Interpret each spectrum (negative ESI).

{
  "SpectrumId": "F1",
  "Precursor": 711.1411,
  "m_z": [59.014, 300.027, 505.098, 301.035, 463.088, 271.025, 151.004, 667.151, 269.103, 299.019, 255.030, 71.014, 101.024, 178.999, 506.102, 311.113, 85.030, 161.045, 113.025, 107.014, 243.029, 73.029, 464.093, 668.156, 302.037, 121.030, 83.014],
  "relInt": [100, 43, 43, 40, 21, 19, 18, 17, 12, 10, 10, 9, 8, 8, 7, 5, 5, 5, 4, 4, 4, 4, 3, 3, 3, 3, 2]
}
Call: Ion C30H31O20-, likely [M-H]- of C30H32O20; structure open. CE 27.5.

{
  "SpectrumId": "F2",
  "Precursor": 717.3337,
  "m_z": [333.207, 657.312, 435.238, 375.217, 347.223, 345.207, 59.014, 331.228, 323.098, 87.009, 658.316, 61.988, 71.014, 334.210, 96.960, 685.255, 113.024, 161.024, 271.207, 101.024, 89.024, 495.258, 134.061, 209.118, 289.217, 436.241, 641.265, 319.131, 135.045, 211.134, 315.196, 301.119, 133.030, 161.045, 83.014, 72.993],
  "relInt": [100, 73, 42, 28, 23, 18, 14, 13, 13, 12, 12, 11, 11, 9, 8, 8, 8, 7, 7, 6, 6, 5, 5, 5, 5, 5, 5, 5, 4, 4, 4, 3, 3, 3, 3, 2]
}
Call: Fragment formulas: 331.228 C21H31O3-, 87.009 C3H3O3-, 59.014 C2H3O2-. Composition C34H53O16-; not identified further. CE 27.5.

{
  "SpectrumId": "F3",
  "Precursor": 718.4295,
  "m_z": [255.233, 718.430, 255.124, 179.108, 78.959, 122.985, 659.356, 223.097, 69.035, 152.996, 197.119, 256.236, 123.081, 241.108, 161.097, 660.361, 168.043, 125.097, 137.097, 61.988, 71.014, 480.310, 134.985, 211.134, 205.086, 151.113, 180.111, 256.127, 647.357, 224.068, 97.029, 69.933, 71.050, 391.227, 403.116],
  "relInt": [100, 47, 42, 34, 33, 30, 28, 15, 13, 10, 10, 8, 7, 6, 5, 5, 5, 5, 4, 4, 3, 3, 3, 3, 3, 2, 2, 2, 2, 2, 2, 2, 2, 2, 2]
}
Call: Composition C36H65NO11P-; not identified further. CE 27.5.

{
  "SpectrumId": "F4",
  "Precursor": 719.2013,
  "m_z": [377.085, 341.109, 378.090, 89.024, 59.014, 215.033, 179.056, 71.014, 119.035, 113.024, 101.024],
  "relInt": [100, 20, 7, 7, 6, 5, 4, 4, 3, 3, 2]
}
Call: Low-mass fragments fit 89.024 C3H5O3-, 59.014 C2H3O2-. CE 27.5.

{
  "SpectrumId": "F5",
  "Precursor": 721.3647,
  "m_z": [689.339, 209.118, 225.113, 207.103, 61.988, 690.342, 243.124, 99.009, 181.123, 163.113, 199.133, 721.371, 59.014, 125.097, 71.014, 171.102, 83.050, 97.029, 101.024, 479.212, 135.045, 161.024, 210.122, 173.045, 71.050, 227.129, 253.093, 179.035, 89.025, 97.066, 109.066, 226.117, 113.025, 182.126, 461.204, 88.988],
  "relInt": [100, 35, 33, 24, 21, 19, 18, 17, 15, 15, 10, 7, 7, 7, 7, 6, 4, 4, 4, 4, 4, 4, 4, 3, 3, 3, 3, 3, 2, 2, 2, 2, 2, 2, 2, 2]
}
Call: Tentative composition C34H57O16-. CE 27.5.

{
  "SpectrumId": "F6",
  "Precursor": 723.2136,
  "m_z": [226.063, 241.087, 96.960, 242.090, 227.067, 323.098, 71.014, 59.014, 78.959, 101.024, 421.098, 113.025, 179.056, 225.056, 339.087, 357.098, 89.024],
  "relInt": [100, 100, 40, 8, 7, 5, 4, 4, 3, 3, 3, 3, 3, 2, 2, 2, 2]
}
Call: Ion C33H39O18-, likely [M-H]- of C33H40O18; structure open. CE 27.5.

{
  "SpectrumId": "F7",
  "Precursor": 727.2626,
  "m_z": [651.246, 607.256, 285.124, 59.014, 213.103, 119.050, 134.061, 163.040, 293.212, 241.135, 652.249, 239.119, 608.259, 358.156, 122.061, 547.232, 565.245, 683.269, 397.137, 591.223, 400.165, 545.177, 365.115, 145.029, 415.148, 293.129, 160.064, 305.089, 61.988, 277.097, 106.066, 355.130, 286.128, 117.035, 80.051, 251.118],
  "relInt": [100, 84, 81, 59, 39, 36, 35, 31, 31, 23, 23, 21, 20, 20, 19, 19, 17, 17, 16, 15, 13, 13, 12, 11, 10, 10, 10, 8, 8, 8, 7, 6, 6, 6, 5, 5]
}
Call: Composition C38H39N4O11-; not identified further. CE 27.5.

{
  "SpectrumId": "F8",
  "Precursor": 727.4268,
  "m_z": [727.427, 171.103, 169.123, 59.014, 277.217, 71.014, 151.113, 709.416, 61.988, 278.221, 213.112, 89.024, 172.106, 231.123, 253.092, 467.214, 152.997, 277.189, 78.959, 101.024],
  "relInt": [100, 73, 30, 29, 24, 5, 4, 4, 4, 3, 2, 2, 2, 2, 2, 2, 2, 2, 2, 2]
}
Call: Peaks explained: 171.103 C9H15O3-, 169.123 C10H17O2-, 151.113 C10H15O-, 71.014 C3H3O2-, 59.014 C2H3O2-. Ion C38H63O13-, likely [M-H]- of C38H64O13; structure open. CE 27.5.

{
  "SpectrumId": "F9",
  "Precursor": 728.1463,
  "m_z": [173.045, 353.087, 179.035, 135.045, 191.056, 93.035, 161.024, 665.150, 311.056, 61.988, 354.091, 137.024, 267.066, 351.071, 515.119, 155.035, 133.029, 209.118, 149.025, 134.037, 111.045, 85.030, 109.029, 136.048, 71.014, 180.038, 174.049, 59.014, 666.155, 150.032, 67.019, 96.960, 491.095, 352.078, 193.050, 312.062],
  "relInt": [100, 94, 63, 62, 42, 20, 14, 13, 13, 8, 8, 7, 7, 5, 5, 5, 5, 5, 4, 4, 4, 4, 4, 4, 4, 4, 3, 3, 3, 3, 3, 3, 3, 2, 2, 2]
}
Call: Low-mass fragments fit 155.035 C7H7O4-, 93.035 C6H5O-. Often a marker: 93.035 (phenolate); isomers are possible. CE 27.5.

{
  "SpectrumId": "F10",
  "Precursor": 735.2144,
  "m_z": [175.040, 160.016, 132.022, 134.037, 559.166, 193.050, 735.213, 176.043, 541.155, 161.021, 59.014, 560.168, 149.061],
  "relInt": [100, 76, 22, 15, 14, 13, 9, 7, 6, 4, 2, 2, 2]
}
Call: Tentatively COc1cc(C=CC(=O)OCC2OC(OC3(CO)OC(CO)C(OC(C)=O)C3OC(=O)C=Cc3ccc(O)c(OC)c3)C(O)C(O)C2O)ccc1O or a related isomer (C34H40O18, [M-H]-). Likely class: Cinnamic acids and derivatives. CE 27.5.

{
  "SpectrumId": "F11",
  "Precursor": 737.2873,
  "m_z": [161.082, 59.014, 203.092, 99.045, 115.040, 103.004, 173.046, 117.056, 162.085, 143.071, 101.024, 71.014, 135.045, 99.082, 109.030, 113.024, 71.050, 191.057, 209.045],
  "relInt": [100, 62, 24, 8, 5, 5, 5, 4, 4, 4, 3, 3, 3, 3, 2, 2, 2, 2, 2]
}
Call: Low-mass fragments fit 115.040 C5H7O3-, 103.004 C3H3O4-, 99.045 C5H7O2-, 59.014 C2H3O2-. CE 27.5.

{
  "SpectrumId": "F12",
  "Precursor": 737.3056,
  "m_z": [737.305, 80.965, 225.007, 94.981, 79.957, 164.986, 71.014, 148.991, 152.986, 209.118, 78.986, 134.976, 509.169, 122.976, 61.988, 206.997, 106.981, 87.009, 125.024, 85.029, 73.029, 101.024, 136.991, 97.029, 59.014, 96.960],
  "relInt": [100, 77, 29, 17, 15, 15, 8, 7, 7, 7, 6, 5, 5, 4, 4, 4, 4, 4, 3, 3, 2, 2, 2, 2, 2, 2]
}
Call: Assigned ions: 225.007 C6H9O7S-, 164.986 C4H5O5S-, 94.981 CH3O3S-, 80.965 HO3S-. Tentative composition C33H53O16S-. CE 27.5.

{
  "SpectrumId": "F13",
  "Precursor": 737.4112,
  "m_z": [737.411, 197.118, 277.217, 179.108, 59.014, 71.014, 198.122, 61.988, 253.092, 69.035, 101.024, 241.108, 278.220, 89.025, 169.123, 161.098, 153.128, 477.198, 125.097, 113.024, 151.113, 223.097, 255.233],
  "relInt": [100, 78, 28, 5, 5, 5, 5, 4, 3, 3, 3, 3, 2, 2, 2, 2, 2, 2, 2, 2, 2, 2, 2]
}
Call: Ion C39H61O13-, likely [M-H]- of C39H62O13; structure open. CE 27.5.

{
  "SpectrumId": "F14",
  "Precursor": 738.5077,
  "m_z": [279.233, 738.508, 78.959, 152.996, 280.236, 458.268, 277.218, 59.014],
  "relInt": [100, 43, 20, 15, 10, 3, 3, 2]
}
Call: Main product ions: 152.996 C3H6O5P-, 78.959 O3P-. Composition C41H73NO8P-; not identified further. CE 27.5.

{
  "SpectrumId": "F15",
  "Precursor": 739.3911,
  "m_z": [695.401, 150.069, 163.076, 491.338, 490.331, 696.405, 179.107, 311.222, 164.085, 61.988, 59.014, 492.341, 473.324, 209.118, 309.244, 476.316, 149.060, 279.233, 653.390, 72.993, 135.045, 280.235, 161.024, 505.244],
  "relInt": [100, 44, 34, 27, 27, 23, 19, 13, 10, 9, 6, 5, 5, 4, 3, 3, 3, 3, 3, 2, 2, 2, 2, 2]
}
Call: Ion C38H59O14-, likely [M-H]- of C38H60O14; structure open. CE 27.5.

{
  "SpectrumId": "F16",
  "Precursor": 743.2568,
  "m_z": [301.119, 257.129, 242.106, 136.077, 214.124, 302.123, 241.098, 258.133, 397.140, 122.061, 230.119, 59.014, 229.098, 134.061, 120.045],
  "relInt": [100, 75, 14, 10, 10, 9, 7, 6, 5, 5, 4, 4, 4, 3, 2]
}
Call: Low-mass fragments fit 136.077 C8H10NO-, 122.061 C7H8NO-. CE 27.5.

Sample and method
Species named by the depositors: Canna indica
MS platform: Q Exactive
Dataset: Reference metabolome of Canna indica, several tissues, redundant spectra removed
